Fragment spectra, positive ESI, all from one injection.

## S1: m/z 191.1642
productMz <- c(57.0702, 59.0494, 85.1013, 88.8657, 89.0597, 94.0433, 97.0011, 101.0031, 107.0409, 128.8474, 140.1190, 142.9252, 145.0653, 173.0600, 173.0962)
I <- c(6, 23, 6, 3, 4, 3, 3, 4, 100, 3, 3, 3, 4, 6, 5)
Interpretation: Ion formula probably C10H23O3+. Some main peaks are unassigned, so the spectrum may be mixed. Retention 286 s.

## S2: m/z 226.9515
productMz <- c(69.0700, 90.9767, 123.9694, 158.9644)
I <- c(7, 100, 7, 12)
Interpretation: Reads as inorganic or metal-containing ion. Confidence 0.65. Retention 290 s.

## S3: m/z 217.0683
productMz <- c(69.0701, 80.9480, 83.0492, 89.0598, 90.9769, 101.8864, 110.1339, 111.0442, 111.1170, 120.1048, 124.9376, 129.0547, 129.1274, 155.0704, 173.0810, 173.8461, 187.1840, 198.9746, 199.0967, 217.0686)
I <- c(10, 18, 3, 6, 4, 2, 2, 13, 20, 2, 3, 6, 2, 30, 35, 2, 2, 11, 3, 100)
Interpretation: Ion formula probably C7H14NaO6+. Possibly formed in the source. Retention 286 s.

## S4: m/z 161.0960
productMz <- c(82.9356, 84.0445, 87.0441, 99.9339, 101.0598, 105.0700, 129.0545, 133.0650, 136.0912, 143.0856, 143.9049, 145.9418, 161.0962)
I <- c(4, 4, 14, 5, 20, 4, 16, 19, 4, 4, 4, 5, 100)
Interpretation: Mass differences fit H2O to 143.0856, C2H4 to 133.0650. Ion formula probably C11H13O+. Possibly formed in the source. Retention 293 s.

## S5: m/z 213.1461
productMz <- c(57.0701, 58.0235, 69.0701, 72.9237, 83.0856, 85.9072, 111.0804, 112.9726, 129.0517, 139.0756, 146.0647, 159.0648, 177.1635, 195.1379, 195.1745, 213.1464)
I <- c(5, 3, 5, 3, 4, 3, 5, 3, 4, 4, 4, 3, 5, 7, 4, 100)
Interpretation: The ion is C10H22NaO3+. This ion alone may not settle the call. Retention 286 s.

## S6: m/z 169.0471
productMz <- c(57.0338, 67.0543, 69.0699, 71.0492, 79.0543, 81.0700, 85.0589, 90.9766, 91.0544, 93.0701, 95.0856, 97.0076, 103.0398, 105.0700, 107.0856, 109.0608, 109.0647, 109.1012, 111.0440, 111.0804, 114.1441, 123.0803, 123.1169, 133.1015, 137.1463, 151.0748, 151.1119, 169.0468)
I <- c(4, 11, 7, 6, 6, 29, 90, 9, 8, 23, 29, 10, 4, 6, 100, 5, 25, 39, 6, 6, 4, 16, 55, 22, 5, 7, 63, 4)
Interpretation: Ion formula probably C6H10NaO4+. Some main peaks are unassigned, so the spectrum may be mixed. Retention 296 s.

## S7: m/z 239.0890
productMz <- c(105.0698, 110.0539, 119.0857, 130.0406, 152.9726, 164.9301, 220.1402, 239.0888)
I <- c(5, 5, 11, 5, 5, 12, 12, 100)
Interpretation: Ion formula probably C10H16NaO5+. This ion alone may not settle the call. Retention 288 s.

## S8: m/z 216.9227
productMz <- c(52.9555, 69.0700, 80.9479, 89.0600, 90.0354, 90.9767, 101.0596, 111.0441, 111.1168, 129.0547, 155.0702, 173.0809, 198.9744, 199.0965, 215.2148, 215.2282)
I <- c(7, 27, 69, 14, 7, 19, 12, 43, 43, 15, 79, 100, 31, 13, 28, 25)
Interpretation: No formula scored well. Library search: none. Retention 295 s.

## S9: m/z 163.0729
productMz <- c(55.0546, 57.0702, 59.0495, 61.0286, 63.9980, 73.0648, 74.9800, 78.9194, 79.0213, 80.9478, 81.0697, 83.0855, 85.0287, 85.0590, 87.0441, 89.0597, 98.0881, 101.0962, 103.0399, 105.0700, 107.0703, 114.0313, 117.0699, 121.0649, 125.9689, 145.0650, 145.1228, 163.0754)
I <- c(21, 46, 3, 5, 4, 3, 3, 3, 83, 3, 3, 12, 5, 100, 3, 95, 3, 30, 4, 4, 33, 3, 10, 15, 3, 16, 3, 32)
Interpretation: Ion C10H11O2+, likely [M+H]+ of C10H10O2; structure open. Retention 287 s.

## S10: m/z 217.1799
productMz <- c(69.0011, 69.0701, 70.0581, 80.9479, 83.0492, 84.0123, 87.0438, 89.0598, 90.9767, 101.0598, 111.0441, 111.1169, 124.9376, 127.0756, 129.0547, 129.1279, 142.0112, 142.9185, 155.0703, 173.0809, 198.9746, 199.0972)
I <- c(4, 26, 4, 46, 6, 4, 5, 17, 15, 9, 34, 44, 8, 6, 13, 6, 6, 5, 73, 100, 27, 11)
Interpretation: Ion formula probably C12H25O3+. Retention 287 s.

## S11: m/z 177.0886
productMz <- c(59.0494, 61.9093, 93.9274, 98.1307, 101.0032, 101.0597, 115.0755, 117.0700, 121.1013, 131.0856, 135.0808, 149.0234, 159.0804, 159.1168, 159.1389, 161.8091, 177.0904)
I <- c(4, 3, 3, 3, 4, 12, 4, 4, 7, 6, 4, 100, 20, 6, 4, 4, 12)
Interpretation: The ion is C9H14NaO2+. This ion alone may not settle the call. Some main peaks are unassigned, so the spectrum may be mixed. Retention 291 s.

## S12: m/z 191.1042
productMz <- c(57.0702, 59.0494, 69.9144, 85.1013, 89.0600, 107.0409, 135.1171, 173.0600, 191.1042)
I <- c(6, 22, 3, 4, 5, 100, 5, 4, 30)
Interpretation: Ion formula probably C10H16NaO2+. This scan alone may not settle the call. Some main peaks are unassigned, so the spectrum may be mixed. Retention 285 s.

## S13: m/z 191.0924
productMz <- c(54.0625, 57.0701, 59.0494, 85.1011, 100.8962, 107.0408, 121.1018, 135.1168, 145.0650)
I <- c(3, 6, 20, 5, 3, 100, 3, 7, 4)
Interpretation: Mass differences fit C5H8O4 to 59.0494. Small ions: 85.1011 C6H13+, 59.0494 C3H7O+, 57.0701 C4H9+. No formula scored well. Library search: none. Retention 288 s.

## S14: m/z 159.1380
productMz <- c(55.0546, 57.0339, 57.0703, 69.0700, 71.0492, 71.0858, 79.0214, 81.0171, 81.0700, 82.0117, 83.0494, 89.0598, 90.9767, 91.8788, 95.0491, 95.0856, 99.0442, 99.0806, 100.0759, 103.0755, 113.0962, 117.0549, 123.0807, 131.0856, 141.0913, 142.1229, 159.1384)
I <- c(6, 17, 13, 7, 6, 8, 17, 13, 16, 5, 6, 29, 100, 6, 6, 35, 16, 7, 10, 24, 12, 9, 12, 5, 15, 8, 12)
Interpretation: Mass differences fit C2H6O to 113.0962, C4H8 to 103.0755. Ion C9H19O2+, likely [M+H]+ of C9H18O2; structure open. Retention 286 s.

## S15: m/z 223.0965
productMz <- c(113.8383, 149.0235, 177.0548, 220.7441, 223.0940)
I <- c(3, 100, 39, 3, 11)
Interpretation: Mass differences fit C2H6O to 177.0548. Tentatively Diethyl phthalate, CCOC(=O)c1ccccc1C(=O)OCC (C12H14O4, [M+H]+). Confidence 0.60. Retention 291 s.
Ranked candidates for C12H14O4 [M+H]+: 60% Diethyl phthalate, CCOC(=O)c1ccccc1C(=O)OCC | 40% other

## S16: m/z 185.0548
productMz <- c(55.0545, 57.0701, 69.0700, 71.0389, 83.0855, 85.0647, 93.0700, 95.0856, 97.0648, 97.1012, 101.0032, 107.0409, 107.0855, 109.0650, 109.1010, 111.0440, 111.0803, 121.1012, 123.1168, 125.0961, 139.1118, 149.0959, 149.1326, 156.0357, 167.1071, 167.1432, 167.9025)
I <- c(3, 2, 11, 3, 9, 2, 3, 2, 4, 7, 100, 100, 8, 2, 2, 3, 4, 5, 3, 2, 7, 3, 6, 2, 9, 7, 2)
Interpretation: No formula scored well. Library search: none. Retention 289 s.

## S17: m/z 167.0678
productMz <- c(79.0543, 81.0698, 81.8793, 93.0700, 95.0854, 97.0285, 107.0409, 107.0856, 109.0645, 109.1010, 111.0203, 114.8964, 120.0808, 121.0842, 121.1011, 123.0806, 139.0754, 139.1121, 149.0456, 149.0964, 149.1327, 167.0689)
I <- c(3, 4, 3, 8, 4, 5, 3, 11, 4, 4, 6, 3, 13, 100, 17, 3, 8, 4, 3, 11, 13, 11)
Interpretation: Small ions: 97.0285 C5H5O2+. No formula scored well. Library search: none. Retention 288 s.

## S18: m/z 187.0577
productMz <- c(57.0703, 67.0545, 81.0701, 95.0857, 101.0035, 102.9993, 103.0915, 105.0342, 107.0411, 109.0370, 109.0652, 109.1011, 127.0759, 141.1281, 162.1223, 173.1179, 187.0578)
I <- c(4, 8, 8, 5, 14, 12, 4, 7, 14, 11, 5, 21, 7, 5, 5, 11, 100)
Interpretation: Ion formula probably C6H12NaO5+. This ion alone may not settle the call. Retention 291 s.

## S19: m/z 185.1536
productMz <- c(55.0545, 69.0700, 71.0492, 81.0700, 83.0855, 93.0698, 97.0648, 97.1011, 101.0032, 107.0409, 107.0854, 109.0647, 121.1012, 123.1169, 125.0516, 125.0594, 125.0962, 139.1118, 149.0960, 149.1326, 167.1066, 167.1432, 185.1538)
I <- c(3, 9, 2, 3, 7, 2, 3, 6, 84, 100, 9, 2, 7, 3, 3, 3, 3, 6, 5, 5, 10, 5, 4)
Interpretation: Ion C11H21O2+, likely [M+H]+ of C11H20O2; structure open. Retention 289 s.

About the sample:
Listed for the study as a whole: Synechococcus, environmental samples
MS platform: Q Exactive HF
Preparation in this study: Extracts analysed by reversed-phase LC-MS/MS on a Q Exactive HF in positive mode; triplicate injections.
Method: positive mode LC-MS/MS, Q Exactive HF
Material: algae extract
Dataset: DOM Interlab-LCMS 2021 - Lab24
Accession: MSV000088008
